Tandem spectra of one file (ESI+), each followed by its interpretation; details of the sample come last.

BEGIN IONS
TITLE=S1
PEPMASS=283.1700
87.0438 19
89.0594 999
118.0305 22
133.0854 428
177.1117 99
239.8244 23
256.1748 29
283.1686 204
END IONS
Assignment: By mass alone: 133.0854 C6H13O3+, 89.0594 C4H9O2+. No confident formula. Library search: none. Eluted at 147 s.

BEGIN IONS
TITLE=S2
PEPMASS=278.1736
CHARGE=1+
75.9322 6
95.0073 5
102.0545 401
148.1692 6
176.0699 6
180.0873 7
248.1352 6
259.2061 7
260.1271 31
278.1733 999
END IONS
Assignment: Best ion formula, uncertain: C16H24NO3+. Eluted at 173 s.
Peaks: m/z 102.0545 C4H8NO2+ | m/z 278.1733 C16H24NO3+ precursor

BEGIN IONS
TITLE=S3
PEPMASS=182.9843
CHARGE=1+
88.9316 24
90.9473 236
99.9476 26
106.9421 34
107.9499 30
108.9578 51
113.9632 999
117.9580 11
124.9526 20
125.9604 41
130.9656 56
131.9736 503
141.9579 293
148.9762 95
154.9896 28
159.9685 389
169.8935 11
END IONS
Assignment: Likely iron adduct ion: FeC5H7N2O2+. Eluted at 87 s.

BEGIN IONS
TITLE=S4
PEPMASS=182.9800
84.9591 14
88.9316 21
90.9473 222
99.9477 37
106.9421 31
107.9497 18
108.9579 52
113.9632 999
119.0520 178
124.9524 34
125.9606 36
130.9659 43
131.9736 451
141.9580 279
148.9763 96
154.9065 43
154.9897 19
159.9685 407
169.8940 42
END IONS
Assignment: Likely inorganic or metal-containing ion. Eluted at 66 s.

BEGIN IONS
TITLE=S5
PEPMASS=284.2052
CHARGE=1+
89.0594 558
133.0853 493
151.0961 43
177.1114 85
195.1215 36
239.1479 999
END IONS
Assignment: [M+NH4]+ of C12H26O6; best candidate, uncertain: 3,6,9,12,15-Pentaoxaheptadecan-1-ol, CCOCCOCCOCCOCCOCCO. Class: Organooxygen compounds. Eluted at 145 s.
Peaks: m/z 89.0594 C4H9O2+ | m/z 133.0853 C6H13O3+ | m/z 151.0961 C6H15O4+ | m/z 239.1479 C10H23O6+
Structure candidates for C12H26O6 [M+NH4]+, most likely first: 3,6,9,12,15-Pentaoxaheptadecan-1-ol, CCOCCOCCOCCOCCOCCO, p=0.55 | other, p=0.45

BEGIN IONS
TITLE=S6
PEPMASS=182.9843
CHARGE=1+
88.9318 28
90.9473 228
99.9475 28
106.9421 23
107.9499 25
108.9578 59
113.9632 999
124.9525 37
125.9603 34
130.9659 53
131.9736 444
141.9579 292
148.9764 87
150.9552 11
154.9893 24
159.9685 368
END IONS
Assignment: Likely inorganic or metal-containing ion. Eluted at 129 s.

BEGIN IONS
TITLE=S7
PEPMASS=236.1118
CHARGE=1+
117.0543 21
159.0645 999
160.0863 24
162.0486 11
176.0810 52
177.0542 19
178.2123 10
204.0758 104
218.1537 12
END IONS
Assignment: Likely triacetin, CC(=O)OCC(COC(C)=O)OC(C)=O (C9H14O6, [M+NH4]+). Eluted at 133 s.
Peaks: m/z 159.0645 C7H11O4+
Structure candidates for C9H14O6 [M+NH4]+, most likely first: triacetin, CC(=O)OCC(COC(C)=O)OC(C)=O, p=0.79 | 1,1-diacetyloxypropan-2-yl acetate, CC(=O)OC(C)C(OC(C)=O)OC(C)=O, p=0.04 | other, p=0.17

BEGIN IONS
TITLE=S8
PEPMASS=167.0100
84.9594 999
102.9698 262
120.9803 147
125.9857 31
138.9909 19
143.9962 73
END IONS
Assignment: Likely calcium adduct ion: CaC3H8N2O2Na+. Eluted at 154 s.

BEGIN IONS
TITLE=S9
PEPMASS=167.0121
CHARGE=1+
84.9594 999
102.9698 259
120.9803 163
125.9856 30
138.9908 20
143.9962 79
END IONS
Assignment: Likely inorganic or metal-containing ion. Eluted at 90 s.

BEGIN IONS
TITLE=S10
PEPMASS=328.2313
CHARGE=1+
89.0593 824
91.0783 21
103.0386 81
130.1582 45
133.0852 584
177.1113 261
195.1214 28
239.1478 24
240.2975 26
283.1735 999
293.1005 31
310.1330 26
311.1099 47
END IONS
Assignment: [M+NH4]+ of C14H30O7; best candidate, uncertain: CCOCCOCCOCCOCCOCCOCCO. Class: Organooxygen compounds. Eluted at 175 s.
Peaks: m/z 89.0593 C4H9O2+ | m/z 103.0386 C4H7O3+ | m/z 133.0852 C6H13O3+ | m/z 177.1113 C8H17O4+ | m/z 283.1735 C12H27O7+
Structure candidates for C14H30O7 [M+NH4]+, most likely first: CCOCCOCCOCCOCCOCCOCCO, p=0.63 | other, p=0.37

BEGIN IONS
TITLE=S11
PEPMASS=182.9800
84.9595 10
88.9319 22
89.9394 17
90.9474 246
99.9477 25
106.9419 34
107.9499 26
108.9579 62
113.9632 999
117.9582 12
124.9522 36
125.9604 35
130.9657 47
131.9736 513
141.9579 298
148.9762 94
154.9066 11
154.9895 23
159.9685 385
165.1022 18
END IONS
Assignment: Likely inorganic or metal-containing ion. Eluted at 98 s.

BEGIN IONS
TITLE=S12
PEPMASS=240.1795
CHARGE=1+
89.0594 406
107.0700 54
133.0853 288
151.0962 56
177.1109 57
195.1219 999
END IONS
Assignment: Likely 3,6,9,12-Tetraoxatetradecan-1-ol, CCOCCOCCOCCOCCO (C10H22O5, [M+NH4]+). Class: Organooxygen compounds. Eluted at 100 s.
Peaks: m/z 89.0594 C4H9O2+ | m/z 107.0700 C4H11O3+ | m/z 151.0962 C6H15O4+ | m/z 177.1109 C8H17O4+ | m/z 195.1219 C8H19O5+
Structure candidates for C10H22O5 [M+NH4]+, most likely first: 3,6,9,12-Tetraoxatetradecan-1-ol, CCOCCOCCOCCOCCO, p=0.73 | other, p=0.27

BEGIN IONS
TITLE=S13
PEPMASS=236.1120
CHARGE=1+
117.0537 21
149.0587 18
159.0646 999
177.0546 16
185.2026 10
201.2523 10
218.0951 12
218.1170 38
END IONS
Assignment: Likely triacetin, CC(=O)OCC(COC(C)=O)OC(C)=O (C9H14O6, [M+NH4]+). Eluted at 65 s.
Peaks: m/z 159.0646 C7H11O4+
Structure candidates for C9H14O6 [M+NH4]+, most likely first: triacetin, CC(=O)OCC(COC(C)=O)OC(C)=O, p=0.81 | 1,1-diacetyloxypropan-2-yl acetate, CC(=O)OC(C)C(OC(C)=O)OC(C)=O, p=0.04 | other, p=0.15

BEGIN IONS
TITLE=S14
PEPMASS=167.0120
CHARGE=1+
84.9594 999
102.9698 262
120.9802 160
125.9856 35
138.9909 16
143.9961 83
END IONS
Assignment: Likely inorganic or metal-containing ion. Eluted at 175 s.

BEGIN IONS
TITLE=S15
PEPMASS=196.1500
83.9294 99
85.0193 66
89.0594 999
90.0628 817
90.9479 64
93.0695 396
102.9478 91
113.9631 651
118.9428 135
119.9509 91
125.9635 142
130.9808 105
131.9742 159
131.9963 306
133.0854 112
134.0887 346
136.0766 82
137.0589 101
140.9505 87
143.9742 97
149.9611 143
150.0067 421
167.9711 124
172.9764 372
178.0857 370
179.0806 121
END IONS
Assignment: No confident formula. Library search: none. Eluted at 66 s.

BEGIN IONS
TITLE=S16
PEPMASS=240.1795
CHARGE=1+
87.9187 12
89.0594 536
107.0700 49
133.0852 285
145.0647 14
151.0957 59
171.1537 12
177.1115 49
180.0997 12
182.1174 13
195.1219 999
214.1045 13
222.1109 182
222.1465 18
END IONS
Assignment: Likely 3,6,9,12-Tetraoxatetradecan-1-ol, CCOCCOCCOCCOCCO (C10H22O5, [M+NH4]+). Class: Organooxygen compounds. Eluted at 71 s.
Peaks: m/z 89.0594 C4H9O2+ | m/z 107.0700 C4H11O3+ | m/z 151.0957 C6H15O4+ | m/z 177.1115 C8H17O4+ | m/z 195.1219 C8H19O5+
Structure candidates for C10H22O5 [M+NH4]+, most likely first: 3,6,9,12-Tetraoxatetradecan-1-ol, CCOCCOCCOCCOCCO, p=0.72 | other, p=0.28

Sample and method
Source given for the study: environmental samples
MS platform: Q Exactive
Run details: setting: Amazon rain-forest soil; extract: solid phase extraction (PPL), methanol; method: C18 reverse phase, positive mode, Q Exactive; material: soil dissolved organic matter
Study: Soil DOM
